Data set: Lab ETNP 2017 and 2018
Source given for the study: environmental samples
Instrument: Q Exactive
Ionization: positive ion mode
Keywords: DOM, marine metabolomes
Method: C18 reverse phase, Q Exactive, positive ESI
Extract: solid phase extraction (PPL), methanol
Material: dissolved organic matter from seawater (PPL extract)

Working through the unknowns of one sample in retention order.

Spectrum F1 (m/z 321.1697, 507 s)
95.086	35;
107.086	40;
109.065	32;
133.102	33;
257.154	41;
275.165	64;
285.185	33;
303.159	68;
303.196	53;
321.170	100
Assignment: Likely formula C18H24O5 ([M+H]+, ion C18H25O5+). Confidence 0.89.
Peak formulas, by exact mass: m/z 321.170 precursor; m/z 303.159 C18H23O4+ loss of H2O; m/z 275.165 C17H23O3+ loss of CH2O2; m/z 257.154 C17H21O2+ loss of CH2O2 + H2O; m/z 109.065 C7H9O+; m/z 107.086 C8H11+; m/z 95.086 C7H11+

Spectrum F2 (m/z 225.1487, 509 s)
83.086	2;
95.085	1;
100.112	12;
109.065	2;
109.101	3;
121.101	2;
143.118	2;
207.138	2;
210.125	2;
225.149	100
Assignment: Likely formula C13H20O3 ([M+H]+, ion C13H21O3+). Confidence 0.79.
Peak formulas, by exact mass: m/z 225.149 precursor; m/z 210.125 C12H18O3+•; m/z 207.138 C13H19O2+ loss of H2O; m/z 121.101 C9H13+; m/z 109.101 C8H13+; m/z 109.065 C7H9O+; m/z 95.085 C7H11+; m/z 83.086 C6H11+

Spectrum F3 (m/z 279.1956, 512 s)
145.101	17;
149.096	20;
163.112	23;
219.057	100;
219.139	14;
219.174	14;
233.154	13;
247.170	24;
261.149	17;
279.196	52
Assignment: Ion formula C17H27O3+; adduct and structure open. Confidence 0.99.
Peak formulas, by exact mass: m/z 279.196 precursor; m/z 247.170 C16H23O2+ loss of CH4O; m/z 233.154 C15H21O2+ loss of C2H6O; m/z 219.174 C15H23O+ loss of C2H4O2; m/z 219.139 C14H19O2+ loss of C3H8O; m/z 163.112 C11H15O+; m/z 149.096 C10H13O+

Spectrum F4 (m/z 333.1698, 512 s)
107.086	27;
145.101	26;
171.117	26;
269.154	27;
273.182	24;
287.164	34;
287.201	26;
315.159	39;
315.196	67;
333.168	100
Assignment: Ion formula C19H25O5+; adduct and structure open. Confidence 1.00.
Peak formulas, by exact mass: m/z 333.168 precursor; m/z 315.159 C19H23O4+ loss of H2O; m/z 287.164 C18H23O3+ loss of CH2O2; m/z 269.154 C18H21O2+ loss of CH2O2 + H2O; m/z 171.117 C13H15+; m/z 107.086 C8H11+

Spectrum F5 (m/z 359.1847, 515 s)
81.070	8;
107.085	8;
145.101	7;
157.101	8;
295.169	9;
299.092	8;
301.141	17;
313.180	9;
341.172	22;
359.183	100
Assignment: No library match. No formula scored well. Precursor loses CH2O2 to 313.180, CH2O2 + H2O to 295.169. By mass alone: 157.101 C12H13+, 107.085 C8H11+, 81.070 C6H9+.

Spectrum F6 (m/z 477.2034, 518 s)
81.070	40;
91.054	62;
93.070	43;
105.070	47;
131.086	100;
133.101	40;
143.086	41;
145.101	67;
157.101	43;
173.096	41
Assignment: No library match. Tentative formulas, best first: C25H34O7P+, score 0.28. By mass alone: 157.101 C12H13+, 143.086 C11H11+, 131.086 C10H11+, 105.070 C8H9+, 93.070 C7H9+, 91.054 C7H7+, 81.070 C6H9+.

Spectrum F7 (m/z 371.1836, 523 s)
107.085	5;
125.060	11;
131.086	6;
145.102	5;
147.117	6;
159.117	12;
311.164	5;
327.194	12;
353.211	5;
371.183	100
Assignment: Likely formula C20H28O5 ([M+Na]+, ion C20H28NaO5+). This ion alone may not settle the call. Confidence 0.73.
Peak formulas, by exact mass: m/z 371.183 precursor; m/z 327.194 C19H28NaO3+ loss of CO2; m/z 311.164 C20H23O3+ loss of H5NaO2; m/z 159.117 C12H15+; m/z 147.117 C11H15+; m/z 131.086 C10H11+; m/z 125.060 C7H9O2+; m/z 107.085 C8H11+

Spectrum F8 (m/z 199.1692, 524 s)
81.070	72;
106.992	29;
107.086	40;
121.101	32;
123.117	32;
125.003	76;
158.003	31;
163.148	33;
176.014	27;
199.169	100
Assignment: Likely formula C12H22O2 ([M+H]+, ion C12H23O2+). Confidence 0.80.
Peak formulas, by exact mass: m/z 199.169 precursor; m/z 163.148 C12H19+ loss of 2 H2O; m/z 123.117 C9H15+ loss of C3H8O2; m/z 121.101 C9H13+ loss of C3H10O2; m/z 107.086 C8H11+ loss of C4H12O2; m/z 81.070 C6H9+

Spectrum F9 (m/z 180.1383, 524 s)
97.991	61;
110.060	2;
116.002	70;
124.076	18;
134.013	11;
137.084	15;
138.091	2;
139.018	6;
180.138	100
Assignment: Ion formula C11H18NO+; adduct and structure open. Some main peaks are unassigned, so the spectrum may be mixed.

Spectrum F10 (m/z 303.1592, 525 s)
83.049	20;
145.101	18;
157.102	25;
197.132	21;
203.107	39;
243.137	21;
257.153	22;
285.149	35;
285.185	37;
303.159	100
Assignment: Ion formula probably C18H23O4+. Confidence 0.84.
Peak formulas, by exact mass: m/z 303.159 precursor; m/z 285.149 C18H21O3+ loss of H2O; m/z 257.153 C17H21O2+ loss of CH2O2; m/z 243.137 C16H19O2+ loss of C2H4O2; m/z 203.107 C13H15O2+; m/z 197.132 C15H17+; m/z 157.102 C12H13+; m/z 83.049 C5H7O+

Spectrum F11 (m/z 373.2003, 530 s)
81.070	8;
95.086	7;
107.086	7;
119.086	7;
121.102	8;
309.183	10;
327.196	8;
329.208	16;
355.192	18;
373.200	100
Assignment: Ion formula C22H29O5+; adduct and structure open. A better scan would help confirm this. Confidence 0.90.
Peak formulas, by exact mass: m/z 373.200 precursor; m/z 355.192 C22H27O4+ loss of H2O; m/z 327.196 C21H27O3+ loss of CH2O2; m/z 121.102 C9H13+; m/z 119.086 C9H11+; m/z 107.086 C8H11+; m/z 95.086 C7H11+; m/z 81.070 C6H9+

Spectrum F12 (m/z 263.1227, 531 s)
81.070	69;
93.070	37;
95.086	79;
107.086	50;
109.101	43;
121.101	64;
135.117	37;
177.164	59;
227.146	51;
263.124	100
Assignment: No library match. No formula scored well. Precursor loses HCl to 227.146. By mass alone: 135.117 C10H15+, 121.101 C9H13+, 109.101 C8H13+, 107.086 C8H11+, 95.086 C7H11+, 93.070 C7H9+, 81.070 C6H9+.

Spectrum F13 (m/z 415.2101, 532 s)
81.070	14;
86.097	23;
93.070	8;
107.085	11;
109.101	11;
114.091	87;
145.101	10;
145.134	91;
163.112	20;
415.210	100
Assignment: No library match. Tentative formulas, best first: C20H27N6O4+, score 0.09. By mass alone: 163.112 C11H15O+, 145.134 C7H17N2O+, 114.091 C6H12NO+, 109.101 C8H13+, 107.085 C8H11+, 93.070 C7H9+, 86.097 C5H12N+, 81.070 C6H9+.

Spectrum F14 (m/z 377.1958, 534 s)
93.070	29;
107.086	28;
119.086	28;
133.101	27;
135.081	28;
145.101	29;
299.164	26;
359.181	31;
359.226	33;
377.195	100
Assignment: Likely formula C21H28O6 ([M+H]+, ion C21H29O6+). Confidence 0.86.
Peak formulas, by exact mass: m/z 377.195 precursor; m/z 299.164 C19H23O3+ loss of C2H6O3; m/z 135.081 C9H11O+; m/z 119.086 C9H11+; m/z 107.086 C8H11+; m/z 93.070 C7H9+

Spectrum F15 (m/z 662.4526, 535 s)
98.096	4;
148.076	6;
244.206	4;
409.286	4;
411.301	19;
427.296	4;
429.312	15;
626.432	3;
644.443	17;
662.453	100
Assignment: Ion formula probably C40H60N3O5+. Confidence 0.81.
Peak formulas, by exact mass: m/z 662.453 precursor; m/z 644.443 C40H58N3O4+ loss of H2O; m/z 626.432 C40H56N3O3+ loss of 2 H2O; m/z 429.312 C26H41N2O3+; m/z 427.296 C26H39N2O3+; m/z 411.301 C26H39N2O2+; m/z 409.286 C26H37N2O2+; m/z 244.206 C17H26N+; m/z 148.076 C9H10NO+; m/z 98.096 C6H12N+

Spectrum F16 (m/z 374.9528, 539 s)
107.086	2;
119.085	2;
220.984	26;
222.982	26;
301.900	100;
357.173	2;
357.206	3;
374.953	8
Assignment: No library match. Tentative formulas, best first: C16H9BrClN2O2+, score 0.24.

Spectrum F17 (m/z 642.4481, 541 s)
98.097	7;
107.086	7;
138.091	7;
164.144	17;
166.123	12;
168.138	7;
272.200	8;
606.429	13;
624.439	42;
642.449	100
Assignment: Ion formula probably C37H60N3O6+. Confidence 0.54.
Peak formulas, by exact mass: m/z 642.449 precursor; m/z 624.439 C37H58N3O5+ loss of H2O; m/z 606.429 C37H56N3O4+ loss of 2 H2O; m/z 272.200 C18H26NO+; m/z 168.138 C10H18NO+; m/z 166.123 C10H16NO+; m/z 164.144 C11H18N+; m/z 138.091 C8H12NO+; m/z 107.086 C8H11+; m/z 98.097 C6H12N+

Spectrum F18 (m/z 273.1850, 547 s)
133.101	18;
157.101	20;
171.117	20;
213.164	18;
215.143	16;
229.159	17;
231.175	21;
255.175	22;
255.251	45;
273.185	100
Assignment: Ion formula C18H25O2+; adduct and structure open. Confidence 1.00.
Peak formulas, by exact mass: m/z 273.185 precursor; m/z 255.175 C18H23O+ loss of H2O; m/z 231.175 C16H23O+ loss of C2H2O; m/z 229.159 C16H21O+ loss of C2H4O; m/z 215.143 C15H19O+ loss of C3H6O; m/z 213.164 C16H21+ loss of C2H4O2; m/z 171.117 C13H15+; m/z 157.101 C12H13+

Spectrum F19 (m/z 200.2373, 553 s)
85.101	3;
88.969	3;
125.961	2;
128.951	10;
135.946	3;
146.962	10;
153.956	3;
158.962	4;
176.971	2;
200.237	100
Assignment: Ion formula probably C13H30N+. The call may need more than this one scan.

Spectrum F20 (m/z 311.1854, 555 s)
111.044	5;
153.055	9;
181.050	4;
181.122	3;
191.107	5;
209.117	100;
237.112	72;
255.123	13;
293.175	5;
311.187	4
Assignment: Likely formula C17H26O5 ([M+H]+, ion C17H27O5+). Confidence 0.83.
Peak formulas, by exact mass: m/z 311.187 precursor; m/z 293.175 C17H25O4+ loss of H2O; m/z 255.123 C13H19O5+ loss of C4H8; m/z 237.112 C13H17O4+ loss of C4H10O; m/z 209.117 C12H17O3+; m/z 191.107 C12H15O2+; m/z 181.050 C9H9O4+; m/z 153.055 C8H9O3+; m/z 111.044 C6H7O2+

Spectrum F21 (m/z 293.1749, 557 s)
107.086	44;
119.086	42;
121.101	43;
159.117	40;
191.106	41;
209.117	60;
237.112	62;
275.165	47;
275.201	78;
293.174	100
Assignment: Ion formula C17H25O4+; adduct and structure open. Confidence 1.00.
Peak formulas, by exact mass: m/z 293.174 precursor; m/z 275.165 C17H23O3+ loss of H2O; m/z 237.112 C13H17O4+ loss of C4H8; m/z 209.117 C12H17O3+ loss of C5H8O; m/z 191.106 C12H15O2+; m/z 159.117 C12H15+; m/z 121.101 C9H13+; m/z 119.086 C9H11+; m/z 107.086 C8H11+

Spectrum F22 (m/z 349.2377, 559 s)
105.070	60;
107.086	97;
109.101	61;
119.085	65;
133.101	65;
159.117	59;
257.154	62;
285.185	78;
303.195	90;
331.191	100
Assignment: Ion formula C21H33O4+; adduct and structure open. Confidence 1.00.
Peak formulas, by exact mass: m/z 285.185 C19H25O2+ loss of C2H8O2; m/z 159.117 C12H15+; m/z 119.085 C9H11+; m/z 109.101 C8H13+; m/z 107.086 C8H11+; m/z 105.070 C8H9+
Structure candidates for C21H32O4 [M+H]+, most likely first: Alfadolone, CC12CC(=O)C3C(CCC4CC(O)CCC43C)C1CCC2C(=O)CO, p=0.14; something else, p=0.86

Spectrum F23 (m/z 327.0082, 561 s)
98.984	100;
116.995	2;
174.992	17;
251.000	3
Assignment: Ion formula probably C9H19Cl3O4P+. Confidence 0.80.
Structure candidates for C9H18Cl3O4P [M+H]+, most likely first: Tris(2-chloropropyl) phosphate, CC(Cl)COP(=O)(OCC(C)Cl)OCC(C)Cl, p=0.39; Tris(1-chloro-2-propyl)phosphate, CC(CCl)OP(=O)(OC(C)CCl)OC(C)CCl, p=0.17; bis(1-chloropropan-2-yl) 2-chloropropyl phosphate, CC(Cl)COP(=O)(OC(C)CCl)OC(C)CCl, p=0.06; 1-chloropropan-2-yl bis(2-chloropropyl) phosphate, CC(Cl)COP(=O)(OCC(C)Cl)OC(C)CCl, p=0.04; Tris(3-chloropropyl) phosphate, O=P(OCCCCl)(OCCCCl)OCCCCl, p=0.04; something else, p=0.30

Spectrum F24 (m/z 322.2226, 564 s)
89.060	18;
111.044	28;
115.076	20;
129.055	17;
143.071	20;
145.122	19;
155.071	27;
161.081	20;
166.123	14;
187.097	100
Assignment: Likely formula C15H28O6 ([M+NH4]+, ion C15H32NO6+). Likely class: Fatty Acyls. Confidence 0.98.
Peak formulas, by exact mass: m/z 166.123 C10H16NO+; m/z 161.081 C7H13O4+; m/z 155.071 C8H11O3+; m/z 145.122 C8H17O2+; m/z 143.071 C7H11O3+; m/z 129.055 C6H9O3+; m/z 115.076 C6H11O2+; m/z 111.044 C6H7O2+; m/z 89.060 C4H9O2+

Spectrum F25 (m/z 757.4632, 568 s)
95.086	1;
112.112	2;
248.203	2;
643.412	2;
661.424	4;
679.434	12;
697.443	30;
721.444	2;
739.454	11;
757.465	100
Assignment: Likely formula C42H64N2O10 ([M+H]+, ion C42H65N2O10+). Confidence 0.73.
Peak formulas, by exact mass: m/z 757.465 precursor; m/z 739.454 C42H63N2O9+ loss of H2O; m/z 721.444 C42H61N2O8+ loss of 2 H2O; m/z 697.443 C40H61N2O8+ loss of C2H4O2; m/z 679.434 C40H59N2O7+ loss of C2H6O3; m/z 643.412 C40H55N2O5+; m/z 112.112 C7H14N+; m/z 95.086 C7H11+
Structure candidates for C42H64N2O10 [M+H]+, most likely first: CNCCNCC1(O)C2OC(=O)C=C2C2C(CC3(O)C2(C)CCC2C3(O)CC3CC(C(C)C4CCCC4)CCC4C(O)CCC2(C=O)C34OC(C)=O)C1O (in silico), p=0.05; CNCCNCC1(O)C2OC(=O)C=C2C2C(CC3(OC(C)=O)C2(C)CCC2C3(O)CC3CC(C(C)C4CCCC4)CCC4C(O)CCC2(C=O)C34O)C1O (in silico), p=0.03; CNCCNCC1(O)C2OC(=O)C=C2C2C(CC3(O)C2(C)CCC2C3(O)CC3CC(C(C)C4CCCC4)CCC4C(OC(C)=O)CCC2(C=O)C34O)C1O (in silico), p=0.03; something else, p=0.89

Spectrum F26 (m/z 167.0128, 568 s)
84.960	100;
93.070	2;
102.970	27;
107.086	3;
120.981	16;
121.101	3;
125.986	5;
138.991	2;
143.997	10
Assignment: Reads as inorganic or metal-containing ion. Confidence 0.80.

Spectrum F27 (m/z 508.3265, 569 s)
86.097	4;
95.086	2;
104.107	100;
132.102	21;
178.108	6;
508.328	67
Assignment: Likely CCC=CCC=CCC=CCC=CCC=CCC(=O)OCC(O)COC(OCC[N+](C)(C)C)C(=O)[O-] or a close isomer (C28H45NO7, [M+H]+). Confidence 0.70.
Peak formulas, by exact mass: m/z 508.328 precursor; m/z 178.108 C7H16NO4+; m/z 132.102 C6H14NO2+; m/z 104.107 C5H14NO+; m/z 86.097 C5H12N+
Structure candidates for C28H45NO7 [M+H]+, most likely first: CCC=CCC=CCC=CCC=CCC=CCC(=O)OCC(O)COC(OCC[N+](C)(C)C)C(=O)[O-], p=0.70; something else, p=0.30

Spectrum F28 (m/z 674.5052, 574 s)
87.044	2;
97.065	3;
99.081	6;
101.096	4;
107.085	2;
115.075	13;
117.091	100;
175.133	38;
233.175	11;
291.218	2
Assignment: [M+NH4]+ of C33H68O12, probably PPG (11), CC(O)COC(C)COC(C)COC(C)COC(C)COC(C)COC(C)COC(C)COC(C)COC(C)COC(C)CO. Likely class: Organooxygen compounds. Confidence 0.71.
Peak formulas, by exact mass: m/z 233.175 C12H25O4+; m/z 175.133 C9H19O3+; m/z 117.091 C6H13O2+; m/z 115.075 C6H11O2+; m/z 99.081 C6H11O+
Structure candidates for C33H68O12 [M+NH4]+, most likely first: PPG (11), CC(O)COC(C)COC(C)COC(C)COC(C)COC(C)COC(C)COC(C)COC(C)COC(C)COC(C)CO, p=0.71; something else, p=0.29

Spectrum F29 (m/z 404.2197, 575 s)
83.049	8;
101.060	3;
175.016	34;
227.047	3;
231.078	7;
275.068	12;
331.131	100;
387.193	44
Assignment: Reads as metal adduct ion. Confidence 0.57.

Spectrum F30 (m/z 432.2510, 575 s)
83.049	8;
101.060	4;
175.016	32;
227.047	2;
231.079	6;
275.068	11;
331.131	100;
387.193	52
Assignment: Ion formula probably C21H39NO6P+. This ion alone may not settle the call. Confidence 0.71.
Peak formulas, by exact mass: m/z 387.193 C19H32O6P+ loss of C2H7N; m/z 331.131 C15H24O6P+; m/z 275.068 C11H16O6P+; m/z 231.079 C10H16O4P+; m/z 175.016 C6H8O4P+; m/z 83.049 C5H7O+

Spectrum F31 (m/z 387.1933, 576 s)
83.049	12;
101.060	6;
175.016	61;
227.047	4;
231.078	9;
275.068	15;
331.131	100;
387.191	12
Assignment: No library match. Tentative formulas, best first: C19H32O6P+, score 0.61; C24H28NaO3+, score 0.11. Assuming C19H32O6P+: assigned ions: 331.131 C15H24O6P+, 275.068 C11H16O6P+, 231.078 C10H16O4P+, 175.016 C6H8O4P+, 101.060 C5H9O2+, 83.049 C5H7O+. Precursor loses C4H8 to 331.131.

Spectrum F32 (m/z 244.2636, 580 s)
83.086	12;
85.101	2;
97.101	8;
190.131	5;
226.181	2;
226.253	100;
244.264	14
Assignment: Tentatively the lipid SPB 15:0;O (C15H33NO, [M+H]+). Confidence 0.59.
Peak formulas, by exact mass: m/z 244.264 precursor; m/z 226.253 C15H32N+ loss of H2O; m/z 97.101 C7H13+; m/z 83.086 C6H11+

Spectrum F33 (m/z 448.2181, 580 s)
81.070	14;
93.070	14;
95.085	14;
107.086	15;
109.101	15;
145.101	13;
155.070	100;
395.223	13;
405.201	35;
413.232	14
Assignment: Ion formula C20H34NO10+; adduct and structure open. A better scan would help confirm this. Confidence 0.95.
Peak formulas, by exact mass: m/z 405.201 C18H31NO9+•; m/z 155.070 C8H11O3+; m/z 109.101 C8H13+; m/z 107.086 C8H11+; m/z 95.085 C7H11+; m/z 93.070 C7H9+; m/z 81.070 C6H9+

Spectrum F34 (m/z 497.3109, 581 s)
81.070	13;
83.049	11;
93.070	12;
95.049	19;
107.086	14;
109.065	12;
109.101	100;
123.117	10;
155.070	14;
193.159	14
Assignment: Likely formula C27H44O8 ([M+H]+, ion C27H45O8+). Confidence 0.85.
Peak formulas, by exact mass: m/z 193.159 C13H21O+; m/z 155.070 C8H11O3+; m/z 123.117 C9H15+; m/z 109.101 C8H13+; m/z 109.065 C7H9O+; m/z 107.086 C8H11+; m/z 95.049 C6H7O+; m/z 93.070 C7H9+; m/z 83.049 C5H7O+; m/z 81.070 C6H9+
